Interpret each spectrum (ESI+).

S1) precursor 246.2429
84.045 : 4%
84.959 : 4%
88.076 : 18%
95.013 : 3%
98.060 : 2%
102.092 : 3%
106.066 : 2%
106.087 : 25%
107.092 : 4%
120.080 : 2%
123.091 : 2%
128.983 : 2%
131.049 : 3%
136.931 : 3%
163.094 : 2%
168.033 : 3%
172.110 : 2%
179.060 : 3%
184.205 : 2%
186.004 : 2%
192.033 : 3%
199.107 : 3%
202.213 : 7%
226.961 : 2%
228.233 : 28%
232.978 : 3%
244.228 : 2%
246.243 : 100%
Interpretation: Ion formula C14H32NO2+; adduct and structure open. This scan alone may not settle the call. Observed at 218 s.

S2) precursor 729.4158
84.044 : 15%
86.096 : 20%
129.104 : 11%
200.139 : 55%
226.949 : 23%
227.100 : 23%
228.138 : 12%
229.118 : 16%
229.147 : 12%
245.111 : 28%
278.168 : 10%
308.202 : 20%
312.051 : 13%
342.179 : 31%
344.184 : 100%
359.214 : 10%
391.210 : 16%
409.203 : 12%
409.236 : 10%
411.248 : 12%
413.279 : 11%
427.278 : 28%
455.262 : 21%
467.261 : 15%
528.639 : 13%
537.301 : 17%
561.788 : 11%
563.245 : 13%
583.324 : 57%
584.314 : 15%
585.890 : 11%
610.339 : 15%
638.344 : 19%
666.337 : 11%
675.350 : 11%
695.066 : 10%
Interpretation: By mass alone: 86.096 C5H12N+, 84.044 C4H6NO+. Commonly read as 86.096 (leucine or isoleucine immonium), though other structures fit. Formula: undetermined. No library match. Observed at 218 s.

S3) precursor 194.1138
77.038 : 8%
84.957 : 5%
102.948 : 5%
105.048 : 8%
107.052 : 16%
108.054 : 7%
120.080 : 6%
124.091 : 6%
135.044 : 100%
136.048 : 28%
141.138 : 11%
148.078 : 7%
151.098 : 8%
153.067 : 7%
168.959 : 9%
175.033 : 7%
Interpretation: Formula: undetermined. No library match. Observed at 238 s.

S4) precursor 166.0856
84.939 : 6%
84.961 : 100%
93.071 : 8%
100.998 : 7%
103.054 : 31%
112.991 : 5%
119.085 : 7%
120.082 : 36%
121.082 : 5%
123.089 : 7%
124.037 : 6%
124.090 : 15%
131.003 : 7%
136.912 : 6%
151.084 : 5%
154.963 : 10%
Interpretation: Best ion formula, uncertain: C9H12NO2+. This scan alone may not settle the call. Much of the strong signal is not assigned to this ion. Observed at 255 s.

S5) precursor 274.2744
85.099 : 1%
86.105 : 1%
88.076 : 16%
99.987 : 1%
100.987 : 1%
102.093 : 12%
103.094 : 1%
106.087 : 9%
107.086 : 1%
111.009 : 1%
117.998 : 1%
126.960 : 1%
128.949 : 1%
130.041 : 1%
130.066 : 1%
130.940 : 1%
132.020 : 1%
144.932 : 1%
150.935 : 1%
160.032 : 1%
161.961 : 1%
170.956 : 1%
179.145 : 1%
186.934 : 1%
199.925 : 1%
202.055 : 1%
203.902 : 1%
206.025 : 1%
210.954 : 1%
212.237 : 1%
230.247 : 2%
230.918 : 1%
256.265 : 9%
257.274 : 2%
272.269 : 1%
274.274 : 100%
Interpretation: Tentatively Lauryldiethanolamine, CCCCCCCCCCCCN(CCO)CCO or a related isomer (C16H35NO2, [M+H]+). Observed at 262 s.
Candidates, with the chance of each: Lauryldiethanolamine, CCCCCCCCCCCCN(CCO)CCO as [M+H]+, p=0.56; Palmitic acid, CCCCCCCCCCCCCCCC(=O)O as [M+NH4]+, p=0.37; none of these, p=0.07
Peak formulas, by exact mass: m/z 88.076 C4H10NO+; m/z 106.087 C4H12NO2+; m/z 107.086 C8H11+; m/z 212.237 C14H30N+ (C2H6O2 lost); m/z 230.247 C14H32NO+ (C2H4O lost); m/z 256.265 C16H34NO+ (H2O lost)

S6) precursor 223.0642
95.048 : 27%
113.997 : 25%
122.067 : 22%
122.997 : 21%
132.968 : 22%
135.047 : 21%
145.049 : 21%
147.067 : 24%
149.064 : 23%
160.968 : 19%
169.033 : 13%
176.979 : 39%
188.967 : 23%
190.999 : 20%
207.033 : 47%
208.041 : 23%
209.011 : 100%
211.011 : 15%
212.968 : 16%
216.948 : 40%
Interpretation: Best ion formula, uncertain: C9H19S3+. This scan alone may not settle the call. Much of the strong signal is not assigned to this ion. Observed at 271 s.

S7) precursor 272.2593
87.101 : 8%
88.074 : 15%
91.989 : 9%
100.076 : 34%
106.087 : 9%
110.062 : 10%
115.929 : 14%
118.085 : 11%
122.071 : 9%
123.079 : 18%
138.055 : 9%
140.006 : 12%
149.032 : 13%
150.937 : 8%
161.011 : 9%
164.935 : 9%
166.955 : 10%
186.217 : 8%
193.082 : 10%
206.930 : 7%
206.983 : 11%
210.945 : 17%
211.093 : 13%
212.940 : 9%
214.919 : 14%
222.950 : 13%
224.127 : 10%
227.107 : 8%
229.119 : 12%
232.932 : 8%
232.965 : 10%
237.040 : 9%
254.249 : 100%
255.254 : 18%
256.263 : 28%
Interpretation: Ion formula C16H34NO2+; adduct and structure open. Observed at 272 s.

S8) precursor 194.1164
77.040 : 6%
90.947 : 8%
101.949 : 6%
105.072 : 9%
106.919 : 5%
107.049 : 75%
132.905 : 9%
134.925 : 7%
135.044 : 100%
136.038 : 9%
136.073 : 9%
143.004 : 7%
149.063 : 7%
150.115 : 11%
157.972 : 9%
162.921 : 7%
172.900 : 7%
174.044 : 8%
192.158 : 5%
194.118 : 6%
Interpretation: Ion formula C11H16NO2+; adduct and structure open. This scan alone may not settle the call. Observed at 284 s.
Candidates for C11H16NO2 [M]+, with the chance of each: (4-carboxyphenyl)methyl-trimethylazanium, C[N+](C)(C)Cc1ccc(C(=O)O)cc1, p=0.24; none of these, p=0.76
Peak formulas, by exact mass: m/z 77.040 C6H5+; m/z 107.049 C7H7O+ (C4H9NO lost); m/z 135.044 C8H7O2+ (C3H9N lost); m/z 194.118 precursor

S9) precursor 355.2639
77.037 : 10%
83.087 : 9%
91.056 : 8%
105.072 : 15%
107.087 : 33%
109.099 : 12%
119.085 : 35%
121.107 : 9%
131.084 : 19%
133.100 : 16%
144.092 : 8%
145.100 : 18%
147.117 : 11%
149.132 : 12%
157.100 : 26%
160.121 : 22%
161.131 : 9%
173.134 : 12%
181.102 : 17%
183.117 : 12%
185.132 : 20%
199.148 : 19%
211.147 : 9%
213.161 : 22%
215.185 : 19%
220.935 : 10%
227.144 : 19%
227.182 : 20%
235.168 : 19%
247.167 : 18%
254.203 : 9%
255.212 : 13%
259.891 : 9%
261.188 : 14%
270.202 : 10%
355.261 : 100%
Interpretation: Ion formula C24H35O2+; adduct and structure open. Observed at 288 s.

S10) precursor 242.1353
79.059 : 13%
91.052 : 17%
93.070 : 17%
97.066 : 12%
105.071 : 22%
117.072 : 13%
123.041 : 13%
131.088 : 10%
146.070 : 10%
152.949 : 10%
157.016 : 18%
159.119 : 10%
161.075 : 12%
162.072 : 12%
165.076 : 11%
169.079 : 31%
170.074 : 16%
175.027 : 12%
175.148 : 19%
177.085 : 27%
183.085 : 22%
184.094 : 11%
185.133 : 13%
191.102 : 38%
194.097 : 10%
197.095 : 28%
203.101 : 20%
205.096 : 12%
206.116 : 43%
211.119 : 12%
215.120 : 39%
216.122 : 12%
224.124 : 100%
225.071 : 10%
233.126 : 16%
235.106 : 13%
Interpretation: Precursor loses H2O to 224.124. Formula: undetermined. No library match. Observed at 289 s.

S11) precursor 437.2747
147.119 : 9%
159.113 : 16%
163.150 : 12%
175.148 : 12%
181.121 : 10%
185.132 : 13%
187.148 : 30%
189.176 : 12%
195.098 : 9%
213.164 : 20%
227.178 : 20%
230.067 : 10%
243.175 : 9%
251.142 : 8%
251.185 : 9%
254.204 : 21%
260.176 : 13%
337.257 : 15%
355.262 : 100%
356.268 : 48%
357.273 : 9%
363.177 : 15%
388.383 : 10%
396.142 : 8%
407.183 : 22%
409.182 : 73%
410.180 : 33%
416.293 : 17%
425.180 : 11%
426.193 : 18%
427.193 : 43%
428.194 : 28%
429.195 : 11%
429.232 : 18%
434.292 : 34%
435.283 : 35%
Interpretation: Best ion formula, uncertain: C25H41O4S+. This scan alone may not settle the call. Much of the strong signal is not assigned to this ion. Observed at 294 s.

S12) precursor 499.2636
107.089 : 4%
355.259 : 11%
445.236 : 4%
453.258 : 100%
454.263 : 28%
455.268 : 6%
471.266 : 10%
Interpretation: Best ion formula, uncertain: C27H40NaO7+. This scan alone may not settle the call. Observed at 296 s.

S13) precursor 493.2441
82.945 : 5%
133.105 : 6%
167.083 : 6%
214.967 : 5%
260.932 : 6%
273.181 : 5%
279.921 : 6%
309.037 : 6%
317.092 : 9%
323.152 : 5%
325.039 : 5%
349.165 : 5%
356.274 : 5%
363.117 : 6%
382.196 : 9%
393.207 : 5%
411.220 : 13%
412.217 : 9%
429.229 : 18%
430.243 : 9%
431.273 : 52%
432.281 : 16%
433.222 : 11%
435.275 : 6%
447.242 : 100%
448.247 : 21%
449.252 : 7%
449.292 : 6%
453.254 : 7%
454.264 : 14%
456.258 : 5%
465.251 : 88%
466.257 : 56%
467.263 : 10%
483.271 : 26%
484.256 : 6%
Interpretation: Best ion formula, uncertain: C27H33N4O5+. This scan alone may not settle the call. Observed at 296 s.

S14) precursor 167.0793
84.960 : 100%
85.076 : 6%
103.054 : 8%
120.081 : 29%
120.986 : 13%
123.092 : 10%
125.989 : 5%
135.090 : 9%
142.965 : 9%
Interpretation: By mass alone: 85.076 C4H9N2+. Formula: undetermined. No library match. Observed at 307 s.

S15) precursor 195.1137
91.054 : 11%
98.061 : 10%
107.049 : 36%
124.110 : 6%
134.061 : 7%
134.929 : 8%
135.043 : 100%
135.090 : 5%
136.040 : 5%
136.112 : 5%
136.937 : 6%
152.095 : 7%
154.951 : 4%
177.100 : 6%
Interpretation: Best ion formula, uncertain: C10H15N2O2+. Observed at 310 s.
Peak formulas, by exact mass: m/z 91.054 C7H7+; m/z 98.061 C5H8NO+ (C5H7NO lost); m/z 107.049 C7H7O+ (C3H8N2O lost); m/z 135.043 C8H7O2+ (C2H8N2 lost); m/z 136.040 C7H6NO2+ (C3H9N lost); m/z 136.112 C9H14N+ (CHNO2 lost)

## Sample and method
Source: Prevotella sp. oral taxon 472
MS platform: maXis
Medium: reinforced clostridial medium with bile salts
Time: 72 h anaerobic incubation
Strain: Prevotella sp. F0295
Method: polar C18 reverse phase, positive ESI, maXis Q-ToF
Material: bacterial culture
Extract: methanol
Study: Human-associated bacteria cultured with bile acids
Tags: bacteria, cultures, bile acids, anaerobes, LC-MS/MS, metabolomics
